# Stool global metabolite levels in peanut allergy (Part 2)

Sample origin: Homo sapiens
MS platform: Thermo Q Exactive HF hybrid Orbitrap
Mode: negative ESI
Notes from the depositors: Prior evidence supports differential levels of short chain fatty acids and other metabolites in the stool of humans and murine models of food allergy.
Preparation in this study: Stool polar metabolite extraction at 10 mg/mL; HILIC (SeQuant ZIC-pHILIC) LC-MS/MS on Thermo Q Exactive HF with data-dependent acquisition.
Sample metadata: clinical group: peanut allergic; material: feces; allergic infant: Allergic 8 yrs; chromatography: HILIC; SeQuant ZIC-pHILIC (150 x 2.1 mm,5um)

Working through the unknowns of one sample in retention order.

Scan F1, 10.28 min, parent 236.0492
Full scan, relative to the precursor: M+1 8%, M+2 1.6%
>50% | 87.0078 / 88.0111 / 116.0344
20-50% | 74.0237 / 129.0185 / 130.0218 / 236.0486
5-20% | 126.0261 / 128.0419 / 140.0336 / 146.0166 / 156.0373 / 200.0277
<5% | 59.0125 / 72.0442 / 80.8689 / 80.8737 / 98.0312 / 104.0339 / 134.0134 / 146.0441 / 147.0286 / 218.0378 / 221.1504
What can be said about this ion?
Ion formula probably C8H11O8-. What was isolated is the M+1 isotope of that ion.

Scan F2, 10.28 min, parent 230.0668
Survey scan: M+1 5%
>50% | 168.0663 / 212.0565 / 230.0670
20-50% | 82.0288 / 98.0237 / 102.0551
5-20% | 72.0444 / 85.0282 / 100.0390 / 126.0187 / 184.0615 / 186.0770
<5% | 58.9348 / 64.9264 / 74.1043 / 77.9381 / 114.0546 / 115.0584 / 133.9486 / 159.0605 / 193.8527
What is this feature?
Ion formula probably C9H12NO6-. This ion alone may not settle the call. Estimated probability 0.58.
Assigned peaks: 230.0670 C9H12NO6- precursor; 212.0565 C9H10NO5- (loss of H2O); 186.0770 C8H12NO4- (loss of CO2); 184.0615 C8H10NO4- (loss of CH2O2); 168.0663 C8H10NO3- (loss of CH2O3)

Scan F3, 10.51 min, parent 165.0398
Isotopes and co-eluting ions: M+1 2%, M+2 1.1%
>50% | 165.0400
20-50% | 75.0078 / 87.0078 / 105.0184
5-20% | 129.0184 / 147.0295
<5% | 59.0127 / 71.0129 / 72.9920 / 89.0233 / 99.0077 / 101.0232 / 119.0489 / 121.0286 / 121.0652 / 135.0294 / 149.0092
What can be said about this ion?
Ion formula probably C5H9O6-. This scan alone may not settle the call.

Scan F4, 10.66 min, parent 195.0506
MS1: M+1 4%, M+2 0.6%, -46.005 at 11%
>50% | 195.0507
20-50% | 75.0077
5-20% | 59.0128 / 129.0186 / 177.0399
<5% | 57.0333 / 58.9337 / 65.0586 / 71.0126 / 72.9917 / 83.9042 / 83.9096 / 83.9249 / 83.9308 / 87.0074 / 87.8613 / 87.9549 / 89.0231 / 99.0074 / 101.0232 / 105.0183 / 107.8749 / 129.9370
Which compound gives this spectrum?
Ion formula probably C6H11O7-. This spectrum alone may not be enough to confirm it.

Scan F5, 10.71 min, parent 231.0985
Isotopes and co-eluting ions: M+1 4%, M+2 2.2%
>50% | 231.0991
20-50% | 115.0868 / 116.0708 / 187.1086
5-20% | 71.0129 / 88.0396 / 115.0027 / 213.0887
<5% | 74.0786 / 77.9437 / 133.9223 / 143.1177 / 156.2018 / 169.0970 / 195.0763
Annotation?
Composition C9H15N2O5-; not identified further. This scan alone may not settle the call.

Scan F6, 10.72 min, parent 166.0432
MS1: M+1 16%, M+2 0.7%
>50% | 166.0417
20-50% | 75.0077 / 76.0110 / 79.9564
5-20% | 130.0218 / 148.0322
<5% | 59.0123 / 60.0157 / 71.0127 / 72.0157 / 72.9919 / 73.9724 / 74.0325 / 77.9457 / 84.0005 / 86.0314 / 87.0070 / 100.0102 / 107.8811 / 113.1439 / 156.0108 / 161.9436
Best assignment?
Mass differences fit H2O to 148.0322, 2 H2O to 130.0218.

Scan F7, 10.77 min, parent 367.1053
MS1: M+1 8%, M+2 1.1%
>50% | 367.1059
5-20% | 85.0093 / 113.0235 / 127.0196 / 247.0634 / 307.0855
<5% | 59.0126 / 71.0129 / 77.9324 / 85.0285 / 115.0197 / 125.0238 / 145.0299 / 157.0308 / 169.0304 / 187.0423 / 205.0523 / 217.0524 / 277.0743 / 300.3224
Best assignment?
Mass differences fit C2H4O2 to 307.0855, C6H10O5 to 205.0523, C6H12O6 to 187.0423.

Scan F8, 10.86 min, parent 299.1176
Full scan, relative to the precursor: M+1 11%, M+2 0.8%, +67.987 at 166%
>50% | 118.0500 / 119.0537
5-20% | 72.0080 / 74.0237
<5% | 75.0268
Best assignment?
Composition C10H20NO9-; not identified further. What was isolated is the M+1 isotope of that ion.

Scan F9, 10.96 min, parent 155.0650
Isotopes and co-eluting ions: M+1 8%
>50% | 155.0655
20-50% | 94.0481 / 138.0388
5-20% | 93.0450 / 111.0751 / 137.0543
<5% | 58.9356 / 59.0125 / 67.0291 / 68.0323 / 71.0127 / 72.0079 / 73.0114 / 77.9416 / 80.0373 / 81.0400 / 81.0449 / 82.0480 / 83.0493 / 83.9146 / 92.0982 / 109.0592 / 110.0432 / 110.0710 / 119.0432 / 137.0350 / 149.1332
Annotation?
Mass differences fit NH3 to 138.0388, H2O to 137.0543, CO2 to 111.0751.

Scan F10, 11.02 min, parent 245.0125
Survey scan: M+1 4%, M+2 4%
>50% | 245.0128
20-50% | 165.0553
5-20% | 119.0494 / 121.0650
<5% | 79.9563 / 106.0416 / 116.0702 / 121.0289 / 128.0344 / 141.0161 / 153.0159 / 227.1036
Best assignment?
Ion formula probably C9H9O6S-. This spectrum alone may not be enough to confirm it. Estimated probability 0.83.
Chance of each structure for C9H10O6S [M-H]-: COc1cc(C(C)=O)ccc1OS(=O)(=O)O (in silico) 0.09; Paeonol sulfate, COc1ccc(C(C)=O)c(OS(=O)(=O)O)c1 0.03; other 0.88
Assigned peaks: 245.0128 C9H9O6S- precursor; 165.0553 C9H9O3- (loss of SO3); 121.0289 C7H5O2- (loss of C2H4O4S); 119.0494 C8H7O- (loss of CH2O5S)

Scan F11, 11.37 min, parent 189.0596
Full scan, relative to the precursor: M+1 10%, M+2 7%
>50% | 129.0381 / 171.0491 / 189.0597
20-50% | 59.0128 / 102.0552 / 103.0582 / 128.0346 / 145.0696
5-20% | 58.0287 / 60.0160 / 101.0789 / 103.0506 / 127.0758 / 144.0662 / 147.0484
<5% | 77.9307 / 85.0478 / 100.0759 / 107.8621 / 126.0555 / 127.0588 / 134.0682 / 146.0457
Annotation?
Ion formula probably C7H10NO5-. What was isolated is the M+1 isotope of that ion.

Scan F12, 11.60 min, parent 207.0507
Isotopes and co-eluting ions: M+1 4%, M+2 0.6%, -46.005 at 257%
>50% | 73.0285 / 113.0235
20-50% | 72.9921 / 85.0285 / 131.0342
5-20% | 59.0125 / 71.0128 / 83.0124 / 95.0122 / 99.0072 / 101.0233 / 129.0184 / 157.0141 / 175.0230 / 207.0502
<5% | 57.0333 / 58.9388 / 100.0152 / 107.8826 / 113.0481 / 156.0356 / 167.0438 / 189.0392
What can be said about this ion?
Ion formula probably C7H11O7-. This ion alone may not settle the call.

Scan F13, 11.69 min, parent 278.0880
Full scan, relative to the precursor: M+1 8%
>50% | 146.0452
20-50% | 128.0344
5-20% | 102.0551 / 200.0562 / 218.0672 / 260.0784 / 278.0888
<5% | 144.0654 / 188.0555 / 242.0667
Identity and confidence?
Mass differences fit H2O to 260.0784, C2H4O2 to 218.0672, C5H8O4 to 146.0452, C6H8O6 to 102.0551.

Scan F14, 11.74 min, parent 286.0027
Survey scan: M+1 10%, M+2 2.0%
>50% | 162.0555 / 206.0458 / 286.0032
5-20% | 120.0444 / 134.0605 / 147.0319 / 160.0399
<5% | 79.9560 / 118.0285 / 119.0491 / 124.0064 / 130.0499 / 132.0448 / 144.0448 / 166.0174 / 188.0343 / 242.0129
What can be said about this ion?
C10H8NO7S-; most likely C10H9NO7S as [M-H]-. No structure assigned. Estimated probability 0.70.
Chance of each structure for C10H9NO7S [M-H]-: O=C(O)CC1C(=O)Nc2ccc(OS(=O)(=O)O)cc21 (in silico) 0.14; other 0.86
Assigned peaks: 286.0032 C10H8NO7S- precursor; 242.0129 C9H8NO5S- (loss of CO2); 206.0458 C10H8NO4- (loss of SO3); 162.0555 C9H8NO2- (loss of CO5S); 160.0399 C9H6NO2- (loss of CH2O5S); 147.0319 C8H5NO2-•; 144.0448 C9H6NO- (loss of CH2O6S); 134.0605 C8H8NO- (loss of C2O6S); 132.0448 C8H6NO- (loss of C2H2O6S)

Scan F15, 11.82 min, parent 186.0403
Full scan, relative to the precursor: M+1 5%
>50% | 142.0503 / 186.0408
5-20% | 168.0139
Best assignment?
C7H8NO5-; most likely C7H9NO5 as [M-H]-. No structure assigned. This scan alone may not settle the call. Estimated probability 0.89.
Chance of each structure for C7H9NO5 [M-H]-: 6-oxopiperidine-2,4-dicarboxylic acid, O=C1CC(C(=O)O)CC(C(=O)O)N1 0.17; 6-oxopiperidine-2,3-dicarboxylic acid, O=C1CCC(C(=O)O)C(C(=O)O)N1 0.06; O=C(O)C(=O)C1CNC(C(=O)O)C1 (in silico) 0.03; other 0.74
Assigned peaks: 186.0408 C7H8NO5- precursor; 142.0503 C6H8NO3- (loss of CO2)

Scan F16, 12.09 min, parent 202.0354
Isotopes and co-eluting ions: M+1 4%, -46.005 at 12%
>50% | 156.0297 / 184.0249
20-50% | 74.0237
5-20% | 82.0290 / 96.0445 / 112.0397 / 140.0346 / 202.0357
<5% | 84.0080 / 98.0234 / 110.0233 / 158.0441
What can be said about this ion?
Mass differences fit H2O to 184.0249, CH2O2 to 156.0297.
